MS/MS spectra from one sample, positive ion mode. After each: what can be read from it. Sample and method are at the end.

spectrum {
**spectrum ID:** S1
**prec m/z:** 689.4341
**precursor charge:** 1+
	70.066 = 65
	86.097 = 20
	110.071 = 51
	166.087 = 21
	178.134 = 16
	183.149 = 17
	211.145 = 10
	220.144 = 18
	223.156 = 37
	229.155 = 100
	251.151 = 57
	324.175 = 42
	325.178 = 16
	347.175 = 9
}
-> Ion C34H57N8O7+, likely [M+H]+ of C34H56N8O7; structure open. This scan alone may not settle the call. Confidence 0.77. Retention time: 203 s.
Annotated peaks: 70.066: C4H8N+ | 86.097: C5H12N+ | 110.071: C5H8N3+ | 166.087: C9H12NO2+ | 178.134: C10H16N3+ | 183.149: C10H19N2O+ | 211.145: C11H19N2O2+ | 220.144: C12H18N3O+ | 223.156: C11H19N4O+ | 229.155: C11H21N2O3+ | 251.151: C12H19N4O2+ | 324.175: C24H22N+ | 347.175: C22H23N2O2+
Ranked candidates for C34H56N8O7 [M+H]+: CC(C)CC(NC(=O)C1CCCN1C(=O)C(CC(C)C)NC(=O)C1CCCN1C(=O)C(CC(C)C)NC(=O)C(N)Cc1cnc[nH]1)C(=O)O, p=0.22 | CC(C)CC(N)C(=O)NC(Cc1cnc[nH]1)C(=O)NC(CC(C)C)C(=O)N1CCCC1C(=O)NC(CC(C)C)C(=O)N1CCCC1C(=O)O, p=0.03 | other, p=0.75

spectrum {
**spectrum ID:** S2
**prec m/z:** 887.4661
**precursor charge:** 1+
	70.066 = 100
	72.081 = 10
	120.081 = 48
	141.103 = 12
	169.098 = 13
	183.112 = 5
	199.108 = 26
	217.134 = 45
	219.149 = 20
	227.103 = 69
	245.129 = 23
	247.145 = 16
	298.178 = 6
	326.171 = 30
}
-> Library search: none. No confident formula. Small ions: 169.098 C8H13N2O2+, 141.103 C7H13N2O+, 120.081 C8H10N+, 72.081 C4H10N+, 70.066 C4H8N+. Retention time: 249 s.

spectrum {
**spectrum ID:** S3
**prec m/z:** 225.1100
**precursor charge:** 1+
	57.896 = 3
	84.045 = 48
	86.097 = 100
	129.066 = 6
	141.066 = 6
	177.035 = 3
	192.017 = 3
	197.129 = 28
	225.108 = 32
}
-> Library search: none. No confident formula. Small ions: 86.097 C5H12N+. Retention time: 66 s.

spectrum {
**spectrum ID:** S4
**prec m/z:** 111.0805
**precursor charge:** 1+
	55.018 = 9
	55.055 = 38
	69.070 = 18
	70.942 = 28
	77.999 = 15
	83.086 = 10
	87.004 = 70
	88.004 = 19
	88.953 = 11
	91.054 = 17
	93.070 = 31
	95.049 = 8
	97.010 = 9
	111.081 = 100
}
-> The ion is C7H11O+. Retention time: 303 s.

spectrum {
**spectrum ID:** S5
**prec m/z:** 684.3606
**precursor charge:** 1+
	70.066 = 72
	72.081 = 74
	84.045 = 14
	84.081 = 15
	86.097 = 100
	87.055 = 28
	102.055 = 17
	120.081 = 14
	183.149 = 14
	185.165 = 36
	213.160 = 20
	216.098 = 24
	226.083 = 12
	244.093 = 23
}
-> Tentative composition C35H50N5O9+. Confidence 0.57. Retention time: 186 s.
Annotated peaks: 70.066: C4H8N+ | 72.081: C4H10N+ | 84.045: C4H6NO+ | 84.081: C5H10N+ | 86.097: C5H12N+ | 87.055: C3H7N2O+ | 102.055: C4H8NO2+ | 120.081: C8H10N+ | 183.149: C10H19N2O+ | 185.165: C10H21N2O+ | 213.160: C11H21N2O2+ | 216.098: C8H14N3O4+ | 226.083: C9H12N3O4+ | 244.093: C9H14N3O5+

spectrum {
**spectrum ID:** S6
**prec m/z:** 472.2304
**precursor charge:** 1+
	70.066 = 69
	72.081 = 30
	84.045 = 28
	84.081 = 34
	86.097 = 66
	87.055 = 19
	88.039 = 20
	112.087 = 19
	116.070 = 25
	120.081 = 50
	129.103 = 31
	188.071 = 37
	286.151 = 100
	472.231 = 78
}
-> Tentative composition C22H30N7O5+. Confidence 0.63. Retention time: 153 s.
Annotated peaks: 70.066: C4H8N+ | 72.081: C4H10N+ | 84.045: C4H6NO+ | 84.081: C5H10N+ | 86.097: C5H12N+ | 87.055: C3H7N2O+ | 88.039: C3H6NO2+ | 112.087: C5H10N3+ | 116.070: C5H10NO2+ | 120.081: C8H10N+ | 129.103: C6H13N2O+ | 188.071: C11H10NO2+ | 286.151: C11H20N5O4+ | 472.231: C22H30N7O5+ precursor

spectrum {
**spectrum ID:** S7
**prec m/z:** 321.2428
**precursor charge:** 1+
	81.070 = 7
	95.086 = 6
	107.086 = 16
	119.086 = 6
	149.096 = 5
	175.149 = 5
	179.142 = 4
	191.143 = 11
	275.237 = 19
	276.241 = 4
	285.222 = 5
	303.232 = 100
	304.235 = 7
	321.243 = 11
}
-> Tentatively 12,15-Epoxy-13,14-dimethyloctadeca-12,14,16-trienoic acid, CC=Cc1oc(CCCCCCCCCCC(=O)O)c(C)c1C or a related isomer (C20H32O3, [M+H]+). Confidence 0.55. Retention time: 319 s.
Annotated peaks: 81.070: C6H9+ | 95.086: C7H11+ | 107.086: C8H11+ | 119.086: C9H11+ | 149.096: C10H13O+ | 175.149: C13H19+ | 191.143: C13H19O+ | 275.237: C19H31O+ | 285.222: C20H29O+ | 303.232: C20H31O2+ | 321.243: C20H33O3+ precursor
Ranked candidates for C20H32O3 [M+H]+: 12,15-Epoxy-13,14-dimethyloctadeca-12,14,16-trienoic acid, CC=Cc1oc(CCCCCCCCCCC(=O)O)c(C)c1C, p=0.55 | 6-Oxocativic acid, CC1=CC(=O)C2C(C)(C)CCCC2(C)C1CCC(C)CC(=O)O, p=0.06 | other, p=0.39

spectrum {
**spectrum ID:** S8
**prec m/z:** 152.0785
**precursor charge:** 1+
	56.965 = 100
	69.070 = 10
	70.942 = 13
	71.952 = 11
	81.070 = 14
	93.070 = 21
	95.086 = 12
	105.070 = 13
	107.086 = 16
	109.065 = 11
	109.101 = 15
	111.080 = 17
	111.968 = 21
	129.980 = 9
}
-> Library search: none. No confident formula. Retention time: 301 s.

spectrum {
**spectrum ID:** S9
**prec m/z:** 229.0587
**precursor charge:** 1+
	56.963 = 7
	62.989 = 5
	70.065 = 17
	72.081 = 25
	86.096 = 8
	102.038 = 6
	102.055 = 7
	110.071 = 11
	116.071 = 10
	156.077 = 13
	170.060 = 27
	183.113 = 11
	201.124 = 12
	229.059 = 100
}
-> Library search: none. No confident formula. Small ions: 116.071 C5H10NO2+, 110.071 C5H8N3+, 102.055 C4H8NO2+, 72.081 C4H10N+, 70.065 C4H8N+. Retention time: 66 s.

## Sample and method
Source: Pseudomonas psychrophila
Mass spectrometer: Q Exactive
Preparation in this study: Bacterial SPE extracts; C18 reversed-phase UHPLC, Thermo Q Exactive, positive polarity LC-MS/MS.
Method: C18 RP, positive, Q Exactive
Data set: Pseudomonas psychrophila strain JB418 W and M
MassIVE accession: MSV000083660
